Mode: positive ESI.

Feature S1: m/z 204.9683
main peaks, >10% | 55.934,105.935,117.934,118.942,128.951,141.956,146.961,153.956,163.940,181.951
Reads as inorganic or metal-containing ion. Confidence 0.80. RT = 0.5 min

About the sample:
Organism: Taonia atomaria
Acquired on: LCMS-qTOF
Preparation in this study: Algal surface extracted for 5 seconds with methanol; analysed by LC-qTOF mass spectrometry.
Extract: methanol, 5 s surface rinse
Material: algal surface extract
Data set: Taonia atomaria COHESION project surface extract
Accession: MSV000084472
